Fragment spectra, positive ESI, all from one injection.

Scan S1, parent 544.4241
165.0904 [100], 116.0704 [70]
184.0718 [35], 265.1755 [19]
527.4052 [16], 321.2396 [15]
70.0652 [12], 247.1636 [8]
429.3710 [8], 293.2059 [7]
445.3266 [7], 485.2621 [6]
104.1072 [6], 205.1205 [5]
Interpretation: Fragments with one fitting formula: 116.0704 C5H10NO2+, 104.1072 C5H14NO+, 70.0652 C4H8N+.

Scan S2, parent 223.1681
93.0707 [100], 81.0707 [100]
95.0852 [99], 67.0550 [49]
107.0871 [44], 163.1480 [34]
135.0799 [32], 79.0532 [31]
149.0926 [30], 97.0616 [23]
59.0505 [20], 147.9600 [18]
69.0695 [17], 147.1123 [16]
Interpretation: Composition C14H23O2+; not identified further. A better scan would help confirm this.
Peaks:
67.0550 = C5H7+
69.0695 = C5H9+
79.0532 = C6H7+
81.0707 = C6H9+
93.0707 = C7H9+
95.0852 = C7H11+
135.0799 = C9H11O+ (C5H12O lost)
163.1480 = C12H19+ (C2H4O2 lost)

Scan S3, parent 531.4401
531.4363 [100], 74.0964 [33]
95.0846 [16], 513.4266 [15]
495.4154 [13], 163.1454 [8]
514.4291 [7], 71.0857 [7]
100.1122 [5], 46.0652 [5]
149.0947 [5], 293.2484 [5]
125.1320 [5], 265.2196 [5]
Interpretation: Fragments with one fitting formula: 125.1320 C9H17+, 100.1122 C6H14N+, 95.0846 C7H11+, 74.0964 C4H12N+, 71.0857 C5H11+, 46.0652 C2H8N+.

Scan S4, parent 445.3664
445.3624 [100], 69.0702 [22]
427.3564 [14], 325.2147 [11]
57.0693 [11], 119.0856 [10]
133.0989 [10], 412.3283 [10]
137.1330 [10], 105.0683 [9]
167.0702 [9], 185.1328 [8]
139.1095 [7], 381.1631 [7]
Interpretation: Precursor loses H2O to 427.3564. Fragments with one fitting formula: 137.1330 C10H17+, 119.0856 C9H11+, 69.0702 C5H9+, 57.0693 C4H9+.

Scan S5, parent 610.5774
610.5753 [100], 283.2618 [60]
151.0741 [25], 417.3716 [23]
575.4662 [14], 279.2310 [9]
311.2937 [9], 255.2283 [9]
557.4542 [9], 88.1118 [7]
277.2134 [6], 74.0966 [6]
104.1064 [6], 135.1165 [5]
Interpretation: Fragments with one fitting formula: 135.1165 C10H15+, 104.1064 C5H14NO+, 88.1118 C5H14N+, 74.0966 C4H12N+.

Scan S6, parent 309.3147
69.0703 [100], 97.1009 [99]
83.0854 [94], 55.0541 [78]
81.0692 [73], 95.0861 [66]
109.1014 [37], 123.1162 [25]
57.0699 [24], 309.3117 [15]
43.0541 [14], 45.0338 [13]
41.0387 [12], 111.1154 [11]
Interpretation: Tentatively the lipid FOH 21:2 (C21H40O, [M+H]+).
Peaks:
41.0387 = C3H5+
43.0541 = C3H7+
45.0338 = C2H5O+
55.0541 = C4H7+
57.0699 = C4H9+
69.0703 = C5H9+
81.0692 = C6H9+
83.0854 = C6H11+
95.0861 = C7H11+
97.1009 = C7H13+
109.1014 = C8H13+
123.1162 = C9H15+
309.3117 = C21H41O+ (precursor)

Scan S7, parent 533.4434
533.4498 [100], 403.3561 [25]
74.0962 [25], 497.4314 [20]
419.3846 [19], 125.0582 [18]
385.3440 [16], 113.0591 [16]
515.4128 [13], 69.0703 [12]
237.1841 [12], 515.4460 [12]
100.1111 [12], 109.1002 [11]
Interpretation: Fragments with one fitting formula: 109.1002 C8H13+, 100.1111 C6H14N+, 74.0962 C4H12N+, 69.0703 C5H9+.

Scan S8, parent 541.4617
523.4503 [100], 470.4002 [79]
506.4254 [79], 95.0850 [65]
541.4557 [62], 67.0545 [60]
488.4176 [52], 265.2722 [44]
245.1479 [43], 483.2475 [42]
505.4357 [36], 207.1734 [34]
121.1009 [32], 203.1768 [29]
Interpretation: Precursor loses H2O to 523.4503, H2O + NH3 to 506.4254. Fragments with one fitting formula: 121.1009 C9H13+, 95.0850 C7H11+, 67.0545 C5H7+.

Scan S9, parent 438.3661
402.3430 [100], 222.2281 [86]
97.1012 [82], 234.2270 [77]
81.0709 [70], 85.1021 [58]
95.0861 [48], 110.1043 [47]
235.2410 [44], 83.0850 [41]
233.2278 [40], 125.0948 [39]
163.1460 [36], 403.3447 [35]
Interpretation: Fragments with one fitting formula: 97.1012 C7H13+, 95.0861 C7H11+, 83.0850 C6H11+.

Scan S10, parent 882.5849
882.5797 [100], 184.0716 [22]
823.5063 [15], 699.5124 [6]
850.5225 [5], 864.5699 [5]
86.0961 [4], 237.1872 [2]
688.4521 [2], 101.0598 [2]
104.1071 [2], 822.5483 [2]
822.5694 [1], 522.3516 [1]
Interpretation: Ion formula probably C48H85NO11P+.

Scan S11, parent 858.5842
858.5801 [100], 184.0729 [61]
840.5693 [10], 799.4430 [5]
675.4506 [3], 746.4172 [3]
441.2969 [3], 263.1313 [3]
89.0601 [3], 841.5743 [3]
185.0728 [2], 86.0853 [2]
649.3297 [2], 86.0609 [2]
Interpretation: Ion C46H85NO11P+, likely [M+H]+ of C46H84NO11P; structure open. Class: Glycerophospholipids.
Peaks:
184.0729 = C5H15NO4P+
441.2969 = C21H46O7P+
858.5801 = C46H85NO11P+ (precursor)

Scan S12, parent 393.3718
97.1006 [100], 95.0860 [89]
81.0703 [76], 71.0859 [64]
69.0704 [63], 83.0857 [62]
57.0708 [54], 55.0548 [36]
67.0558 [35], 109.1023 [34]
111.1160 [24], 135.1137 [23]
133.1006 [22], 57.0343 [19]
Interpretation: Ion C26H49O2+, likely [M+H]+ of C26H48O2; structure open.
Peaks:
55.0548 = C4H7+
57.0343 = C3H5O+
57.0708 = C4H9+
69.0704 = C5H9+
71.0859 = C5H11+
81.0703 = C6H9+
83.0857 = C6H11+
95.0860 = C7H11+
97.1006 = C7H13+
111.1160 = C8H15+
133.1006 = C10H13+

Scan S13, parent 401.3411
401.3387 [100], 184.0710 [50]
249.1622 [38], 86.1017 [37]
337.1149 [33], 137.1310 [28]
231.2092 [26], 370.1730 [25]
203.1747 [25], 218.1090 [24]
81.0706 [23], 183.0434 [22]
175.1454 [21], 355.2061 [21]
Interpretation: Fragments with one fitting formula: 81.0706 C6H9+.

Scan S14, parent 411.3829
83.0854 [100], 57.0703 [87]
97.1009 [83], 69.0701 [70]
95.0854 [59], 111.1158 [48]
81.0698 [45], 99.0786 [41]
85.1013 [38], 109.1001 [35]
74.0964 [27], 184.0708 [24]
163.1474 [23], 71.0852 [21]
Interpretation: Ion C26H51O3+, likely [M+H]+ of C26H50O3; structure open.
Peaks:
57.0703 = C4H9+
69.0701 = C5H9+
71.0852 = C5H11+
81.0698 = C6H9+
83.0854 = C6H11+
85.1013 = C6H13+
95.0854 = C7H11+
97.1009 = C7H13+
109.1001 = C8H13+
111.1158 = C8H15+
163.1474 = C12H19+

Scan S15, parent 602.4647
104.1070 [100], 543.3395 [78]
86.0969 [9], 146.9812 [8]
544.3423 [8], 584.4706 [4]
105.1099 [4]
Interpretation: Fragments with one fitting formula: 104.1070 C5H14NO+, 86.0969 C5H12N+.

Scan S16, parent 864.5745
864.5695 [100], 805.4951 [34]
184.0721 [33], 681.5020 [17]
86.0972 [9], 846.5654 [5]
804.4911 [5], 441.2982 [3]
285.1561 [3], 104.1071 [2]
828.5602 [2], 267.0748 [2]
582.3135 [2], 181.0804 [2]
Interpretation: Ion C48H83NO10P+, likely [M+H]+ of C48H82NO10P; structure open.
Peaks:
86.0972 = C5H12N+
104.1071 = C5H14NO+
184.0721 = C5H15NO4P+
804.4911 = C45H73O10P+•
846.5654 = C48H81NO9P+ (H2O lost)
864.5695 = C48H83NO10P+ (precursor)

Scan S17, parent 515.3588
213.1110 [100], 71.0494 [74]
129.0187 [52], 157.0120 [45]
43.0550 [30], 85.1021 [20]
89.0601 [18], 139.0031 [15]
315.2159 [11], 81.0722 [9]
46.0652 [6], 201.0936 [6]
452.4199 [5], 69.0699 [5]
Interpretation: Likely Butyryl trihexyl citrate, CCCCCCOC(=O)CC(CC(=O)OCCCCCC)(OC(=O)CCC)C(=O)OCCCCCC (C28H50O8, [M+H]+).
Structure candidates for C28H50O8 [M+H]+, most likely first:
Butyryl trihexyl citrate, CCCCCCOC(=O)CC(CC(=O)OCCCCCC)(OC(=O)CCC)C(=O)OCCCCCC 0.74
other 0.26
Peaks:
43.0550 = C3H7+
69.0699 = C5H9+
71.0494 = C4H7O+
129.0187 = C5H5O4+
157.0120 = C6H5O5+
213.1110 = C11H17O4+
315.2159 = C17H31O5+

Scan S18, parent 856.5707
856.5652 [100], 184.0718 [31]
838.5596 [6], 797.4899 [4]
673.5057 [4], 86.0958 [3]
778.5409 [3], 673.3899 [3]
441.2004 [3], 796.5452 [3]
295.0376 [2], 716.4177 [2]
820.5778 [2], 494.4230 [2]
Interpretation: Precursor loses H2O to 838.5596. Fragments with one fitting formula: 86.0958 C5H12N+.

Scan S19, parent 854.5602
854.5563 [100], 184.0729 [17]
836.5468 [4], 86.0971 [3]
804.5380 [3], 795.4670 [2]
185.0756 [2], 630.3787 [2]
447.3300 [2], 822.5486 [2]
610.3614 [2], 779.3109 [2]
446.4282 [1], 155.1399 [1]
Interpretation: Fragments with one fitting formula: 86.0971 C5H12N+.

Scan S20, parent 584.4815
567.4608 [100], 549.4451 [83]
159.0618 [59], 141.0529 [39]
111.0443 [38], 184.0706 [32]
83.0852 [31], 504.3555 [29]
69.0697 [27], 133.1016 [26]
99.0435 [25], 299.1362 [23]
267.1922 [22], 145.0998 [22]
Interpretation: Precursor loses H2O + NH3 to 549.4451. Fragments with one fitting formula: 133.1016 C10H13+, 111.0443 C6H7O2+, 83.0852 C6H11+, 69.0697 C5H9+.

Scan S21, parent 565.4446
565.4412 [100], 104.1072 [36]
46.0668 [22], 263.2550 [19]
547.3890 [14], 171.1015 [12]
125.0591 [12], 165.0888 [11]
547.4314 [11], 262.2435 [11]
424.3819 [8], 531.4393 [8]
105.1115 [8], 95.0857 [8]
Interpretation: Fragments with one fitting formula: 171.1015 C9H15O3+, 104.1072 C5H14NO+, 95.0857 C7H11+.

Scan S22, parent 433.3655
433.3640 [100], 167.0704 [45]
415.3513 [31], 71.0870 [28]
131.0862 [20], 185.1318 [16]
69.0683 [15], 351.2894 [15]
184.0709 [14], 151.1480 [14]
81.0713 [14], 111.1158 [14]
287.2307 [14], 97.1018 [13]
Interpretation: Fragments with one fitting formula: 151.1480 C11H19+, 131.0862 C10H11+, 111.1158 C8H15+, 97.1018 C7H13+.

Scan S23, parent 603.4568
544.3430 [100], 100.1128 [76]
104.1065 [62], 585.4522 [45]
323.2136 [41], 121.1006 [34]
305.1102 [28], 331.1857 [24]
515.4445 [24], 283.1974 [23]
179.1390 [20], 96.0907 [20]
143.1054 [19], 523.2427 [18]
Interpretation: Fragments with one fitting formula: 121.1006 C9H13+, 104.1065 C5H14NO+.

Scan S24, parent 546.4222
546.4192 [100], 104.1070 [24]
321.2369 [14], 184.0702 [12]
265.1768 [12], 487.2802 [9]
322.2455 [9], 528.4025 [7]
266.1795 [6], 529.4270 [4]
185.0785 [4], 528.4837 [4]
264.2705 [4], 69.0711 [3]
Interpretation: Fragments with one fitting formula: 104.1070 C5H14NO+.

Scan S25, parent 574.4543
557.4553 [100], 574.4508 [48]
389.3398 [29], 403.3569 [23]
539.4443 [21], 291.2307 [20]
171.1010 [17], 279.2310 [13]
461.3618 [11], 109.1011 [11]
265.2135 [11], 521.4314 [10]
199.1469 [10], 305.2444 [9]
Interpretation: Fragments with one fitting formula: 109.1011 C8H13+.

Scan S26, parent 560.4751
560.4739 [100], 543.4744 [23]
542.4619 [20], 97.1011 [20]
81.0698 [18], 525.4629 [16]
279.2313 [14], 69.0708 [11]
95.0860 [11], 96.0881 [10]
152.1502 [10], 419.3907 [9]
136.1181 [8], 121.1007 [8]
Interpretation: Fragments with one fitting formula: 121.1007 C9H13+, 97.1011 C7H13+, 95.0860 C7H11+, 81.0698 C6H9+.

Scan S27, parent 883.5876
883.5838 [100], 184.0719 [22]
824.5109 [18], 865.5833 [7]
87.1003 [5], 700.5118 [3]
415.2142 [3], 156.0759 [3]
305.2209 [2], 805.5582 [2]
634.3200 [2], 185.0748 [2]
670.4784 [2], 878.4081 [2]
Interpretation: Fragments with one fitting formula: 156.0759 C6H10N3O2+.

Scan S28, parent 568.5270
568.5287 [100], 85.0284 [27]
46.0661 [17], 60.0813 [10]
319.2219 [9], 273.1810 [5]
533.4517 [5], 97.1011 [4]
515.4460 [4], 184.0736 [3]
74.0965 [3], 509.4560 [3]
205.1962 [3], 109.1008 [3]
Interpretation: Ion formula probably C35H70NO4+.
Peaks:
60.0813 = C3H10N+
74.0965 = C4H12N+
85.0284 = C4H5O2+
97.1011 = C7H13+
109.1008 = C8H13+
509.4560 = C32H61O4+ (C3H9N lost)
568.5287 = C35H70NO4+ (precursor)

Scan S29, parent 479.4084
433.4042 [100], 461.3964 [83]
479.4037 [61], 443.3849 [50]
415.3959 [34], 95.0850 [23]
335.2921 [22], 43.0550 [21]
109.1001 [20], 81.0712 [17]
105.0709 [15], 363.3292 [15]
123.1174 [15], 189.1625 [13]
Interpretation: Precursor loses CH2O2 to 433.4042. Fragments with one fitting formula: 123.1174 C9H15+, 95.0850 C7H11+.

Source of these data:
Organism: Homo sapiens
MS platform: 6545 Q-TOF LC/MS
Study design: The study tests how chromatographic conditions affect compound identification in untargeted metabolomics of human samples. HILIC and reversed-phase LC were compared while varying injection volume, sample dilution, gradient length and iterative acquisition.
Data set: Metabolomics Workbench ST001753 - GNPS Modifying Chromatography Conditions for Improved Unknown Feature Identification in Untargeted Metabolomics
